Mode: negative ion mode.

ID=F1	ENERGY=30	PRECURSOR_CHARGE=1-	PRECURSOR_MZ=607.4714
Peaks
303.232 [1000] C20H31O2-
259.241 [74] C19H31-
198.940 [60]
//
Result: Tentative composition C40H63O4-. Retention time: 1.8 min.

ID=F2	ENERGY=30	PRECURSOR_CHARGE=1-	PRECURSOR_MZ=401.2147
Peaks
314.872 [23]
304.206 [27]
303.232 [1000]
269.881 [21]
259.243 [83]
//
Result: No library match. Ranked ion formulas (unconfirmed): C24H33O3S-, score 0.19. Retention time: 1.8 min.

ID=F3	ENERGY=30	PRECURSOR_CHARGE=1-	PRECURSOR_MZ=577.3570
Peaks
390.279 [24]
281.282 [36]
281.247 [1000] C18H33O2-
281.213 [43]
253.091 [94] C9H17O8-
226.129 [22]
//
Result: Tentative composition C29H53O11-. A better scan would help confirm this. Retention time: 1.9 min.

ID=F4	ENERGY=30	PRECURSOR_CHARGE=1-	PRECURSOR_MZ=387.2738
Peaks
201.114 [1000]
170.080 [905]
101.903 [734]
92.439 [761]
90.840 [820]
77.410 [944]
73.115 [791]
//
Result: Tentative composition C21H39O6-. Some main peaks are unassigned, so the spectrum may be mixed. Retention time: 1.9 min.

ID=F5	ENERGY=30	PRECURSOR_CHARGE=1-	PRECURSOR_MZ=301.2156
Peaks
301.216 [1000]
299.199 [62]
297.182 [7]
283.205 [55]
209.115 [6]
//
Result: Tentative composition C20H29O2-. A better scan would help confirm this. Retention time: 1.9 min.

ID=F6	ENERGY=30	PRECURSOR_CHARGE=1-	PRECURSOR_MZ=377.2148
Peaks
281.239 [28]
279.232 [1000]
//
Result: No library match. Ranked ion formulas (unconfirmed): C22H33O3S-, score 0.31. Retention time: 1.9 min.

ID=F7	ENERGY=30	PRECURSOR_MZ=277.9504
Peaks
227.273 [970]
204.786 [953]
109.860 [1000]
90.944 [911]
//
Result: Reads as inorganic or metal-containing ion. Retention time: 1.9 min.

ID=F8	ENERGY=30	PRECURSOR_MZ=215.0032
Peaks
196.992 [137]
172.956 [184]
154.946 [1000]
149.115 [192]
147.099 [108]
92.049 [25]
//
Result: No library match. Ranked ion formulas (unconfirmed): C10H9Cl2O-, score 0.75. The first would be C10H10Cl2O as [M-H]-. Under C10H9Cl2O-: peaks explained: 196.992 C10H7Cl2-, 172.956 C7H3Cl2O-. The spectrum may be mixed. Retention time: 2.0 min.

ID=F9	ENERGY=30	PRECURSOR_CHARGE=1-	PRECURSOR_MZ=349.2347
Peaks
349.234 [183] C19H34NaO4- precursor
267.232 [1000] C17H31O2- (loss of C2H3NaO2)
267.199 [22]
//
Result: Tentative composition C19H34NaO4-. Another ion of the same compound would help confirm this. Retention time: 2.1 min.

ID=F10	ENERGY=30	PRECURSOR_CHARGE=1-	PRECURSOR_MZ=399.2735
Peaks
375.024 [66]
301.215 [311] C20H29O2- (loss of C2H10O4)
279.232 [1000] C18H31O2- (loss of C4H8O4)
272.861 [77]
256.902 [93]
201.125 [79]
180.191 [64]
117.035 [605] C8H5O-
74.929 [60]
//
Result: A weak lead: MG 18:2, C21H38O4, [M+HCOO]-. Retention time: 2.1 min.

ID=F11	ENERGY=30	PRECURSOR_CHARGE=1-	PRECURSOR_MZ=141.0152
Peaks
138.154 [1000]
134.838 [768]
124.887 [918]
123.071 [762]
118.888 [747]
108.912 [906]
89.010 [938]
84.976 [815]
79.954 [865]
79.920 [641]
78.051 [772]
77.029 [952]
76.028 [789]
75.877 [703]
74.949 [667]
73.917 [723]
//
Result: Reads as inorganic or metal-containing ion. Retention time: 2.2 min.

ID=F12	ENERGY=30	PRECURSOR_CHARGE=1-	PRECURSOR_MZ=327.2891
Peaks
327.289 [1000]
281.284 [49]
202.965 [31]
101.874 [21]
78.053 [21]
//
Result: The ion is C20H39O3-. Retention time: 2.2 min.

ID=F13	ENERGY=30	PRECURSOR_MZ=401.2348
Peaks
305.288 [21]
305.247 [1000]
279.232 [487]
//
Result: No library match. Ranked ion formulas (unconfirmed): C21H37O5S-, score 0.70. Under C21H37O5S-: fragment formulas: 305.247 C20H33O2-, 279.232 C18H31O2-. Retention time: 2.2 min.

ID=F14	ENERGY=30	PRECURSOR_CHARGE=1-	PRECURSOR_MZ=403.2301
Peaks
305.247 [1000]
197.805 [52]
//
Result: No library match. Ranked ion formulas (unconfirmed): C24H35O3S-, score 0.28. Retention time: 2.2 min.

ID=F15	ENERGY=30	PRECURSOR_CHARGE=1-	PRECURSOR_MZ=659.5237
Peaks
433.585 [34]
305.247 [1000] C20H33O2-
239.208 [40]
102.111 [30]
88.672 [31]
//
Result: Tentative composition C41H71O6-. Class: Glycerolipids. Retention time: 2.2 min.

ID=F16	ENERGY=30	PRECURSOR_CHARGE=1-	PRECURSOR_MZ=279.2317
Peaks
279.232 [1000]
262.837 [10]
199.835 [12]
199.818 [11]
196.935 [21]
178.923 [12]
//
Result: Tentative composition C18H31O2-. Retention time: 2.3 min.

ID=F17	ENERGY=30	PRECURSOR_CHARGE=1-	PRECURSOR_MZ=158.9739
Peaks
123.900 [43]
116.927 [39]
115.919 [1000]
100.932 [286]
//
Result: Reads as inorganic or metal-containing ion. Retention time: 2.3 min.

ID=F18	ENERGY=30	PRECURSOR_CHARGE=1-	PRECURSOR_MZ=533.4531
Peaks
533.453 [334] C32H62NaO4- precursor
255.232 [1000] C16H31O2-
//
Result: The ion is C32H62NaO4-. Another ion of the same compound would help confirm this. Retention time: 2.3 min.

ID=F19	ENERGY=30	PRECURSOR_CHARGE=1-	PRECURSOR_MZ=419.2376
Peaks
337.234 [542]
255.263 [28]
255.232 [1000] C16H31O2- (loss of C6H3F3O2)
141.015 [193]
//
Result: C22H34F3O4-; most likely C20H34O2 as [M+CF3COO]-. No structure assigned. Another ion of the same compound would help confirm this. Retention time: 2.4 min.

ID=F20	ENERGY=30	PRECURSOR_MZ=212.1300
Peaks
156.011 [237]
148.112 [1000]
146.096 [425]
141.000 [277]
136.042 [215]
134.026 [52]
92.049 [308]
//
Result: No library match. No formula scored well. The spectrum may be mixed. Retention time: 2.4 min.

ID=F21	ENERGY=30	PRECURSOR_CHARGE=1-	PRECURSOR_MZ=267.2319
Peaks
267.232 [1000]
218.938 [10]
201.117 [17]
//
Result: Tentative composition C17H31O2-. A better scan would help confirm this. Retention time: 2.4 min.

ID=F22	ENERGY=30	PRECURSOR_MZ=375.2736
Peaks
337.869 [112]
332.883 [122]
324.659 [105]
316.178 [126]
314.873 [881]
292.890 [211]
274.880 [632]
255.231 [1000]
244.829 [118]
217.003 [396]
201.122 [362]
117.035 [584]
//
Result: Tentative composition C20H39O6-. A better scan would help confirm this. Some main peaks are unassigned, so the spectrum may be mixed. Retention time: 2.5 min.

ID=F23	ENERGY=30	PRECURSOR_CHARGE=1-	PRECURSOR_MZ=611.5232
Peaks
281.247 [1000] C18H33O2-
//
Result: Tentative composition C37H71O6-. Retention time: 2.5 min.

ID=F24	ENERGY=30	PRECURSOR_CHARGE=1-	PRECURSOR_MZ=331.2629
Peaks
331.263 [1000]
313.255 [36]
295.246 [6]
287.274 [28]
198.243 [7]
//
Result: The ion is C22H35O2-. Retention time: 2.5 min.

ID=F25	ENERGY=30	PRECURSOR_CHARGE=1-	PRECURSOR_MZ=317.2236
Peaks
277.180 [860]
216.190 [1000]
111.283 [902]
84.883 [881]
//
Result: Tentative composition C18H34ClO2-. Another ion of the same compound would help confirm this. Some main peaks are unassigned, so the spectrum may be mixed. Retention time: 2.5 min.

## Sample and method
Instrument: Thermo Q Exactive Plus Orbitrap
Study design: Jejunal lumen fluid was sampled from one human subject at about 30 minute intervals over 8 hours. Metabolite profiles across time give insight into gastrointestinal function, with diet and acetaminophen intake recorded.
Run type: pooled QC
Method: CSH, negative mode
Sample: material: Jejunum
Data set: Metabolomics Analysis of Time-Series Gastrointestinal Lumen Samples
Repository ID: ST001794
